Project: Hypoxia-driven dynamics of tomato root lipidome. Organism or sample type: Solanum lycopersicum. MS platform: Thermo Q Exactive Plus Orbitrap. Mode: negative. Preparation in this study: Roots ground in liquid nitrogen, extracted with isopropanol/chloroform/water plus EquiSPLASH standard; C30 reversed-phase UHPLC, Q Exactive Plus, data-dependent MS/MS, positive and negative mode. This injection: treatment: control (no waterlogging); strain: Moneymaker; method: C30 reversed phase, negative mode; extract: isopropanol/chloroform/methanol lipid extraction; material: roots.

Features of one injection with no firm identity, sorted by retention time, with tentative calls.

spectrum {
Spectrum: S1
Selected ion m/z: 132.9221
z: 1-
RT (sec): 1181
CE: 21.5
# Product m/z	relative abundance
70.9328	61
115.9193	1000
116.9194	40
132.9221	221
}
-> Likely inorganic or metal-containing ion. A better scan would help confirm this. Estimated probability 0.78.

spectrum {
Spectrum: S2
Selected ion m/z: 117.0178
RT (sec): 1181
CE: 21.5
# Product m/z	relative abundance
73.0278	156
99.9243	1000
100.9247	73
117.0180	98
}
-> Likely inorganic or metal-containing ion. Estimated probability 0.80. The spectrum may be mixed.

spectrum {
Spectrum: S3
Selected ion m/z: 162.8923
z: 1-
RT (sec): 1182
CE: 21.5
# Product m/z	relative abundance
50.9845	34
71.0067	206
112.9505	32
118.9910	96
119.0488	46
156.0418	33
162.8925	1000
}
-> Likely inorganic or metal-containing ion. A better scan would help confirm this. Estimated probability 0.78.

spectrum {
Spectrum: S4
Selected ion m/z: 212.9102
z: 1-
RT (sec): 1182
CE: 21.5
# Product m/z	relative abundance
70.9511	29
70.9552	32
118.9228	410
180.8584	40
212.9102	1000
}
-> Likely inorganic or metal-containing ion. Estimated probability 0.80.

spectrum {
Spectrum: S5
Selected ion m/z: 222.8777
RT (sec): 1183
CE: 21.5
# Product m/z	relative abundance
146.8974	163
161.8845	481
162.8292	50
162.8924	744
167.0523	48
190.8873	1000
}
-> Likely inorganic or metal-containing ion. Estimated probability 0.80.

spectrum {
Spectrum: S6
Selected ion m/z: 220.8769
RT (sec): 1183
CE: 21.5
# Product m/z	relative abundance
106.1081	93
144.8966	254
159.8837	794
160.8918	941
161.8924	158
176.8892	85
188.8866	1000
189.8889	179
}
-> Likely inorganic or metal-containing ion. Estimated probability 0.80.

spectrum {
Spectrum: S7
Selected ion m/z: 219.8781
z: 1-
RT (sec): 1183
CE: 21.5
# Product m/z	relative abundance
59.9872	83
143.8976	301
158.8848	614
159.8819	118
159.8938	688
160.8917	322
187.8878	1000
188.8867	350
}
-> Likely inorganic or metal-containing ion. Estimated probability 0.80.

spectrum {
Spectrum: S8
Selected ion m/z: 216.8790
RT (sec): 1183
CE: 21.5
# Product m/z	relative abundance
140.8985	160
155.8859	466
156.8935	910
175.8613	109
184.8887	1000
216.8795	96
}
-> Likely inorganic or metal-containing ion. Estimated probability 0.80.

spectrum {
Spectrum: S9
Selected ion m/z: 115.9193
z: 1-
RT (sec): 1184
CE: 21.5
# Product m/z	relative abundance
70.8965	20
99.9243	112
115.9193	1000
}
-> Likely inorganic or metal-containing ion. A better scan would help confirm this. Estimated probability 0.78.

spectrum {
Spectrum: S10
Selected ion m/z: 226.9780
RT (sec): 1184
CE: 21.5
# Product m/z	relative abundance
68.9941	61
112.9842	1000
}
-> Likely inorganic or metal-containing ion. Estimated probability 0.65.

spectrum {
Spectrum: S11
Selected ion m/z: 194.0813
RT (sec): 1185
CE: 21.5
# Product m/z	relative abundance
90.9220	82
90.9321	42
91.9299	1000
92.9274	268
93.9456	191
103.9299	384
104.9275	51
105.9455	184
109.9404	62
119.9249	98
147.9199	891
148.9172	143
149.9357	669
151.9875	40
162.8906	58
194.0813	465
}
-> Likely inorganic or metal-containing ion. Estimated probability 0.80. The spectrum may be mixed.

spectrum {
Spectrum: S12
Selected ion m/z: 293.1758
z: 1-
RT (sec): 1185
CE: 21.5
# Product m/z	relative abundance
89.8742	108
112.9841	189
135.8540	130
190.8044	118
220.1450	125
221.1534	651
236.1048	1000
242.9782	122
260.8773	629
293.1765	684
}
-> Composition C17H25O4-; not identified further. A better scan would help confirm this.

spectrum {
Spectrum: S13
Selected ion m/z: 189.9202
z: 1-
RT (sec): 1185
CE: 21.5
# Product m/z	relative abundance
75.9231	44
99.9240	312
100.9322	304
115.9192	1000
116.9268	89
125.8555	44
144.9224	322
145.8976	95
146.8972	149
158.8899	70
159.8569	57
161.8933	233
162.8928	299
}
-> Likely inorganic or metal-containing ion. Estimated probability 0.80.

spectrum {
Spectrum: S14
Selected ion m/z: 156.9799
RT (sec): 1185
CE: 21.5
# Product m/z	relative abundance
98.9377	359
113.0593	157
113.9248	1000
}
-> Likely inorganic or metal-containing ion. Estimated probability 0.80.

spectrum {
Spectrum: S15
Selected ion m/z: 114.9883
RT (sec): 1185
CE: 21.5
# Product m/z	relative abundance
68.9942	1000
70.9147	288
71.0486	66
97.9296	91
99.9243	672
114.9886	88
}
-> Likely inorganic or metal-containing ion. A better scan would help confirm this. Estimated probability 0.78. The spectrum may be mixed.

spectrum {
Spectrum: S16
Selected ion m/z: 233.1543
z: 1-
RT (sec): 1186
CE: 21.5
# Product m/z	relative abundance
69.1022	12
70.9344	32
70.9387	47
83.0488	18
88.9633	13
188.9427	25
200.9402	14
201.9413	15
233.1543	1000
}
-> Likely inorganic or metal-containing ion. Estimated probability 0.80.

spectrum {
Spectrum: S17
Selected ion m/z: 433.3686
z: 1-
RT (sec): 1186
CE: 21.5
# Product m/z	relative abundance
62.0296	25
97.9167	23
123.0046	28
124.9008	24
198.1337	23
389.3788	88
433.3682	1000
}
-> Ion formula probably C28H49O3-.

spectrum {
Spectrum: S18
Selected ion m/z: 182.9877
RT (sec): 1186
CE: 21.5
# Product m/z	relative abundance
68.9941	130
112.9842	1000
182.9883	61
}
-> Likely inorganic or metal-containing ion. Estimated probability 0.80.

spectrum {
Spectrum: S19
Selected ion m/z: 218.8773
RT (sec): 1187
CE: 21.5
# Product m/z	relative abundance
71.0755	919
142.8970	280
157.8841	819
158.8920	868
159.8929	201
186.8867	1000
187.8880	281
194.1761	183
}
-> Likely inorganic or metal-containing ion. Estimated probability 0.80.

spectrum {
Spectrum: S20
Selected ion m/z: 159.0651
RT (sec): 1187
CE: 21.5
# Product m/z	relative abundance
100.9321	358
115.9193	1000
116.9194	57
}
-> Likely inorganic or metal-containing ion. Estimated probability 0.80. The spectrum may be mixed.

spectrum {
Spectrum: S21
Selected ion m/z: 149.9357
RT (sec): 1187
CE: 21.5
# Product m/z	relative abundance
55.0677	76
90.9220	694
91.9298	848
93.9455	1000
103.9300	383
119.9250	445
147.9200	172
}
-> Likely inorganic or metal-containing ion. Estimated probability 0.80.

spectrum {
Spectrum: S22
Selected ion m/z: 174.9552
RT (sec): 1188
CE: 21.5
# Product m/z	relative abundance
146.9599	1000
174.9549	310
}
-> Likely inorganic or metal-containing ion. A better scan would help confirm this. Estimated probability 0.78.

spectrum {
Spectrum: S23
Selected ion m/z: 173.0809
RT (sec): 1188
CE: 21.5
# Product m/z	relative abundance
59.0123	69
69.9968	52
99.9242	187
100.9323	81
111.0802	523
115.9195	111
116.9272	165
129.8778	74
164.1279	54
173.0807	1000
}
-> Likely inorganic or metal-containing ion. A better scan would help confirm this. Estimated probability 0.78.

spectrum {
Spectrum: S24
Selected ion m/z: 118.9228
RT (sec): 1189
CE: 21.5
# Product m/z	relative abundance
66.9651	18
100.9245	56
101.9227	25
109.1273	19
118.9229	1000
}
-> Likely inorganic or metal-containing ion. Estimated probability 0.65.

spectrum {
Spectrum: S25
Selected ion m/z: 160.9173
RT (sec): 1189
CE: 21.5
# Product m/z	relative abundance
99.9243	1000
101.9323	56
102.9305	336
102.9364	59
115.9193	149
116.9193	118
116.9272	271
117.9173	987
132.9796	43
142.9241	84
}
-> Likely inorganic or metal-containing ion. Estimated probability 0.80. The spectrum may be mixed.
